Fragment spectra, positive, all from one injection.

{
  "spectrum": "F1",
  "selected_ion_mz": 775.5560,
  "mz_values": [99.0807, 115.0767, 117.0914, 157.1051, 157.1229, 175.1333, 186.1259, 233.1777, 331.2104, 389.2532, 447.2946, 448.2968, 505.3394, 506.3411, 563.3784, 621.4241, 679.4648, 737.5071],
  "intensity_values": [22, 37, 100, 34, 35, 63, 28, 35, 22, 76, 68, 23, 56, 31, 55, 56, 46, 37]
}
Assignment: Fragments with one fitting formula: 115.0767 C6H11O2+. Formula: undetermined. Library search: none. RT = 578 s

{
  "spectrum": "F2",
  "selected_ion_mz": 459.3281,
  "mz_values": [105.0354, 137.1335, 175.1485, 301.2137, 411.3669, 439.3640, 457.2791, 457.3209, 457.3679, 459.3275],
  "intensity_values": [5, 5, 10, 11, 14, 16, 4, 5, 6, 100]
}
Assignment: Best ion formula, uncertain: C30H44NaO2+. Another ion of the same compound would help confirm this. RT = 540 s

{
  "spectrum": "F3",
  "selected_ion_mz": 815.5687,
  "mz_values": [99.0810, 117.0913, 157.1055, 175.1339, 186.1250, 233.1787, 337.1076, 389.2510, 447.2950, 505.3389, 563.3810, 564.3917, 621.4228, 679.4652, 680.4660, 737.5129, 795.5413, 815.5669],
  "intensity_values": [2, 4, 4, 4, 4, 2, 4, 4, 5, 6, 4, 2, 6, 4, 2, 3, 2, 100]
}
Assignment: Mass differences fit C6H6 to 737.5129. Formula: undetermined. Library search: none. RT = 588 s

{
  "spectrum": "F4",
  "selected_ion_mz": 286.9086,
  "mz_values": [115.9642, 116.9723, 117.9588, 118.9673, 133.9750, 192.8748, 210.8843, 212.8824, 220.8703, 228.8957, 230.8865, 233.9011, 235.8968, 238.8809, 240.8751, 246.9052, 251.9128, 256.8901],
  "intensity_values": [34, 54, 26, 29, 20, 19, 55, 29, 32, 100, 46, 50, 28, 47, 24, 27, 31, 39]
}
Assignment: Reads as inorganic or metal-containing ion. Confidence 0.80. RT = 631 s

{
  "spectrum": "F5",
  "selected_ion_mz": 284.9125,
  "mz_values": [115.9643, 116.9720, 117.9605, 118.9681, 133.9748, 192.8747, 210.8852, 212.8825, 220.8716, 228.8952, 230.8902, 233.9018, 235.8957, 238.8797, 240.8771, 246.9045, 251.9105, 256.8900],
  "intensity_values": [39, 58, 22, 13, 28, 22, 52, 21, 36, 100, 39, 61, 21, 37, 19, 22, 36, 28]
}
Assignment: Reads as inorganic or metal-containing ion. Confidence 0.80. RT = 610 s

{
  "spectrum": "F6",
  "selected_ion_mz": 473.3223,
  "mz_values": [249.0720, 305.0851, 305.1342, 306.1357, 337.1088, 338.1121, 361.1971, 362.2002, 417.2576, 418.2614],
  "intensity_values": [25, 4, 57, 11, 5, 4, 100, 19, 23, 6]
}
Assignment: The ion is C29H46O3P+. A better scan would help confirm this. Some main peaks are unassigned, so the spectrum may be mixed. RT = 559 s

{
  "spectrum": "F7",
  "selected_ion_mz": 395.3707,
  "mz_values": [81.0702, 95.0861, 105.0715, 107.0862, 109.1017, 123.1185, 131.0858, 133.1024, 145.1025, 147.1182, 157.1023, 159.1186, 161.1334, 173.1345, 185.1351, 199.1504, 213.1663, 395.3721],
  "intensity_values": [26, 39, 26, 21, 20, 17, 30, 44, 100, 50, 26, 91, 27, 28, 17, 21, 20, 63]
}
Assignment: Fragments with one fitting formula: 123.1185 C9H15+, 109.1017 C8H13+, 107.0862 C8H11+, 95.0861 C7H11+. Formula: undetermined. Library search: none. RT = 556 s

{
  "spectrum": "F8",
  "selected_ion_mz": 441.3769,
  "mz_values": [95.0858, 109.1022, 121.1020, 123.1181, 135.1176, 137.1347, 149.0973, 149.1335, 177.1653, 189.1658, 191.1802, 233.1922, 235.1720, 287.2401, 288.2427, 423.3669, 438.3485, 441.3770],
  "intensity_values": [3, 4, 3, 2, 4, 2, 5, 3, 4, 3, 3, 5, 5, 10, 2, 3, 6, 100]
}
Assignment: Best ion formula, uncertain: C30H49O2+. A better scan would help confirm this. Confidence 0.85. RT = 536 s.
Peak assignments: 441.3770: C30H49O2+ precursor; 233.1922: C16H25O+; 191.1802: C14H23+; 177.1653: C13H21+; 149.1335: C11H17+; 149.0973: C10H13O+; 135.1176: C10H15+; 123.1181: C9H15+; 121.1020: C9H13+; 109.1022: C8H13+; 95.0858: C7H11+
Possible structures for C30H48O2 [M+H]+ (probability): 11-oxo-alpha-amyrin, CC1CCC2(C)CCC3(C)C(=CC(=O)C4C5(C)CCC(O)C(C)(C)C5CCC43C)C2C1C: 0.11; 11-oxo-beta-amyrin, CC1(C)CCC2(C)CCC3(C)C(=CC(=O)C4C5(C)CCC(O)C(C)(C)C5CCC43C)C2C1: 0.09; none of these: 0.80

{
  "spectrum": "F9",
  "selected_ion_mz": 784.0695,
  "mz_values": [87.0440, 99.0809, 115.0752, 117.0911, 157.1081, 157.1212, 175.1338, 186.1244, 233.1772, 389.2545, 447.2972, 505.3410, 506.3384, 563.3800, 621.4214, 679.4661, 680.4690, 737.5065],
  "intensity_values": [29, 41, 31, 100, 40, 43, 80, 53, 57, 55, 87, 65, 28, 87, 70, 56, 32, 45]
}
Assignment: Fragments with one fitting formula: 87.0440 C4H7O2+. Formula: undetermined. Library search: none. RT = 578 s

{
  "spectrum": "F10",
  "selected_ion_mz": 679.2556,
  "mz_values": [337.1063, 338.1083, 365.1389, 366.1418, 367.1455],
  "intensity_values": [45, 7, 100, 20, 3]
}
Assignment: Ranked ion formulas (unconfirmed): C33H43O15+ (100% of fragment height); C40H39O10+ (100% of fragment height). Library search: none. RT = 585 s

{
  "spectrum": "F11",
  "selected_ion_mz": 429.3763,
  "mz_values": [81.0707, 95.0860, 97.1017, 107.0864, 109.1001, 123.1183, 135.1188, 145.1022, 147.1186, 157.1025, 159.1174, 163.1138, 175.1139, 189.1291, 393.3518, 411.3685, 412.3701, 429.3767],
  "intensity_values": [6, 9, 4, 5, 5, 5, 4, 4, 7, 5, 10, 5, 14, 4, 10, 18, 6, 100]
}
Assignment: The ion is C29H49O2+. Class: Steroids and steroid derivatives. Confidence 1.00. RT = 566 s.
Peak assignments: 429.3767: C29H49O2+ precursor; 393.3518: C29H45+ (loss of 2 H2O); 189.1291: C13H17O+; 159.1174: C12H15+; 157.1025: C12H13+; 145.1022: C11H13+; 123.1183: C9H15+; 109.1001: C8H13+; 107.0864: C8H11+; 97.1017: C7H13+; 95.0860: C7H11+; 81.0707: C6H9+

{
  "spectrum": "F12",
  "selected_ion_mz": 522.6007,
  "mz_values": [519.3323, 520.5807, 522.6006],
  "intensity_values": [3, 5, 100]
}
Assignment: Best ion formula, uncertain: C36H76N+. RT = 584 s

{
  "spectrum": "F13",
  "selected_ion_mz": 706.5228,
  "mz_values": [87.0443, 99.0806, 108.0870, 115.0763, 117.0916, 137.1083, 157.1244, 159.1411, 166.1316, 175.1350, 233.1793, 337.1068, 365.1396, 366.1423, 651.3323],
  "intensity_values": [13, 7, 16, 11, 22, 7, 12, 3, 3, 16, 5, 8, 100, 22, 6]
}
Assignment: Fragments with one fitting formula: 137.1083 C8H13N2+, 87.0443 C4H7O2+. Formula: undetermined. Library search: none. RT = 556 s

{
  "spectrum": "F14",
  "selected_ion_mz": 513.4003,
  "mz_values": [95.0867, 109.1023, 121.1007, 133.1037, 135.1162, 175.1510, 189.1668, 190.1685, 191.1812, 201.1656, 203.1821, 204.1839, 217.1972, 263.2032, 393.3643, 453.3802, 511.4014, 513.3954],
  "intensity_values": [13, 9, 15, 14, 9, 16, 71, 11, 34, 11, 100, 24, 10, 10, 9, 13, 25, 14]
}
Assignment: Best ion formula, uncertain: C33H53O4+. Some main peaks are unassigned, so the spectrum may be mixed. RT = 533 s

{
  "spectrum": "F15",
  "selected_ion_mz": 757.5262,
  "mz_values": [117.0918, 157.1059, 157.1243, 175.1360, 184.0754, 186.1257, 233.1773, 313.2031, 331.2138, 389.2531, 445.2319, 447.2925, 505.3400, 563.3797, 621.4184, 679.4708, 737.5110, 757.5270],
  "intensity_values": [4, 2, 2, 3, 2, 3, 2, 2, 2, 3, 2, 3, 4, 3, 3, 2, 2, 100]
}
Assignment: Best ion formula, uncertain: C42H75N2NaO6P+. Another ion of the same compound would help confirm this. Confidence 0.87. RT = 566 s.
Peak assignments: 757.5270: C42H75N2NaO6P+ precursor; 184.0754: C12H10NO+; 117.0918: C6H13O2+

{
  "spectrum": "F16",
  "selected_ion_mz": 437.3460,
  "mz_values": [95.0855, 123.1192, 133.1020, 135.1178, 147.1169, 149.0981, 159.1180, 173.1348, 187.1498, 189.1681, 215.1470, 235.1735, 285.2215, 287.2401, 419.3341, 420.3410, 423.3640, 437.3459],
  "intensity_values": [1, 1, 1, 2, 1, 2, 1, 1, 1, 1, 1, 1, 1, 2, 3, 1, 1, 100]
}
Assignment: C30H45O2+; most likely C30H44O2 as [M+H]+. No structure assigned. Confidence 0.75. RT = 535 s.
Peak assignments: 419.3341: C30H43O+ (loss of H2O); 285.2215: C20H29O+; 187.1498: C14H19+; 159.1180: C12H15+; 147.1169: C11H15+; 135.1178: C10H15+; 133.1020: C10H13+; 95.0855: C7H11+
Possible structures for C30H44O2 [M+H]+ (probability): CC1CCC2(C)CCC3(C)C(=CC(=O)C4C5(C)C=CC(=O)C(C)(C)C5CCC43C)C2C1C (in silico): 0.07; CC1(C)CCC2(C)CCC3(C)C(=CC(=O)C4C5(C)C=CC(=O)C(C)(C)C5CCC43C)C2C1 (in silico): 0.05; none of these: 0.88

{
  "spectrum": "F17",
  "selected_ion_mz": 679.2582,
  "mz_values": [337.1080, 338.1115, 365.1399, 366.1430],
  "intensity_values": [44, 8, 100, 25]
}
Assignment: Ranked ion formulas (unconfirmed): C33H43O15+ (91% of fragment height); C31H44NaO15+ (91% of fragment height). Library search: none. RT = 541 s

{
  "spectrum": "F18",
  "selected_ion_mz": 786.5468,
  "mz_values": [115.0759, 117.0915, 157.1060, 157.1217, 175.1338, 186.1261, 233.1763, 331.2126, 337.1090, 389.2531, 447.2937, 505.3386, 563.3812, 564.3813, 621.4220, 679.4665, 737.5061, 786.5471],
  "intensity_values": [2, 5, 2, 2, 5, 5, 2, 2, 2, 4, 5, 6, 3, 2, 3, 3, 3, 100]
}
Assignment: Probably PC O-36:6, C44H78NO7P, as [M+Na]+. Another ion of the same compound would help confirm this. Confidence 0.72. RT = 577 s.
Peak assignments: 786.5471: C44H78NNaO7P+ precursor; 233.1763: C12H25O4+; 175.1338: C9H19O3+; 157.1217: C9H17O2+; 117.0915: C6H13O2+; 115.0759: C6H11O2+

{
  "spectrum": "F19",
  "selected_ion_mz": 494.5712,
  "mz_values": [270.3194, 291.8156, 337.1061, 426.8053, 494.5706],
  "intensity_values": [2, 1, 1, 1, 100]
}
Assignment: Best ion formula, uncertain: C34H72N+. A better scan would help confirm this. RT = 561 s

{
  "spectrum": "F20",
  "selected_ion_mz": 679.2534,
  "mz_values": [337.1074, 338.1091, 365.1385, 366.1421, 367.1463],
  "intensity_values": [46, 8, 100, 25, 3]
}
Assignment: Ranked ion formulas (unconfirmed): C40H39O10+ (100% of fragment height). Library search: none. RT = 615 s

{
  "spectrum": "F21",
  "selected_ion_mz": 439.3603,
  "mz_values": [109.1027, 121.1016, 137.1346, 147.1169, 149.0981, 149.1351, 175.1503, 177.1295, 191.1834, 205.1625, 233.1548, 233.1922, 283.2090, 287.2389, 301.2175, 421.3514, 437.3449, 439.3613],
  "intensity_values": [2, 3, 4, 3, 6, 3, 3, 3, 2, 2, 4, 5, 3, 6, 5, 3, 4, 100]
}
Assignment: C30H47O2+; most likely C30H46O2 as [M+H]+. No structure assigned. Class: Prenol lipids. A better scan would help confirm this. Confidence 0.88. RT = 546 s.
Peak assignments: 439.3613: C30H47O2+ precursor; 301.2175: C20H29O2+; 287.2389: C20H31O+; 233.1922: C16H25O+; 233.1548: C15H21O2+; 147.1169: C11H15+; 121.1016: C9H13+; 109.1027: C8H13+
Possible structures for C30H46O2 [M+H]+ (probability): CC1(CO)CCC2(C)CCC3(C)C(=CC(=O)C4C5(C)CC=CC(C)(C)C5CCC43C)C2C1: 0.06; CC1CCC2(C)CCC3(C)C(=CC(=O)C4C5(C)CCC(=O)C(C)(C)C5CCC43C)C2C1C: 0.05; Olean-12-ene-3,11-dione, CC1(C)CCC2(C)CCC3(C)C(=CC(=O)C4C5(C)CCC(=O)C(C)(C)C5CCC43C)C2C1: 0.05; none of these: 0.84

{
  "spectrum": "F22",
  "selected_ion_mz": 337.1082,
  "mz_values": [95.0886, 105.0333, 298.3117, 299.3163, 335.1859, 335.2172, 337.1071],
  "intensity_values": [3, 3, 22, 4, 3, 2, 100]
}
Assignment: Best ion formula, uncertain: C18H18NaO5+. A better scan would help confirm this. RT = 544 s

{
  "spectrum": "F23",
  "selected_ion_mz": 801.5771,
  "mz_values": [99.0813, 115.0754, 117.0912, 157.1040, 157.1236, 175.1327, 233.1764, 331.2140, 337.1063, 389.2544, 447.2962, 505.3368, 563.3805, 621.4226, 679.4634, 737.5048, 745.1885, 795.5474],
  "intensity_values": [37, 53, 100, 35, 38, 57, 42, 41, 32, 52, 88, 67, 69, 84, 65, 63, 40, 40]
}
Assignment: Fragments with one fitting formula: 157.1236 C9H17O2+. Formula: undetermined. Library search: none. RT = 594 s

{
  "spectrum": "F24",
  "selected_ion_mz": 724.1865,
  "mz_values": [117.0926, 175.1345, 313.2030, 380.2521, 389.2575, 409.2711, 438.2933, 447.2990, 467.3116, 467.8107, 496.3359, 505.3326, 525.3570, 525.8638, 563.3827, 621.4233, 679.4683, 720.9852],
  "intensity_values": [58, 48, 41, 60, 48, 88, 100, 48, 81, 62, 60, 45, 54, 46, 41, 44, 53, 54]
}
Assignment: Fragments with one fitting formula: 117.0926 C6H13O2+. Formula: undetermined. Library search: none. RT = 571 s

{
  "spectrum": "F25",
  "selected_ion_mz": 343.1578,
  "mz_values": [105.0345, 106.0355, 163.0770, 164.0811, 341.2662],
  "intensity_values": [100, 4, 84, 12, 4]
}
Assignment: Tentatively Di(propylene glycol) dibenzoate, CC(COCC(C)OC(=O)c1ccccc1)OC(=O)c1ccccc1 (C20H22O5, [M+H]+). A better scan would help confirm this. Confidence 0.57. RT = 525 s.
Peak assignments: 163.0770: C10H11O2+; 105.0345: C7H5O+
Possible structures for C20H22O5 [M+H]+ (probability): Di(propylene glycol) dibenzoate, CC(COCC(C)OC(=O)c1ccccc1)OC(=O)c1ccccc1: 0.57; 2-(2-benzoyloxypropoxy)propyl benzoate, CC(COC(=O)c1ccccc1)OCC(C)OC(=O)c1ccccc1: 0.10; 3-(3-benzoyloxypropoxy)propyl benzoate, O=C(OCCCOCCCOC(=O)c1ccccc1)c1ccccc1: 0.09; 2-(1-benzoyloxypropan-2-yloxy)propyl benzoate, CC(COC(=O)c1ccccc1)OC(C)COC(=O)c1ccccc1: 0.08; none of these: 0.16

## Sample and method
Source: Homo sapiens
Acquired on: maXis
Preparation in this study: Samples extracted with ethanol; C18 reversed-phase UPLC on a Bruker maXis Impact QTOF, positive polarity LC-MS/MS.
Material: oral cavity swab
Clinical group: healthy late preterm infant
Method: C18 RP-UPLC maXis Impact positive mode
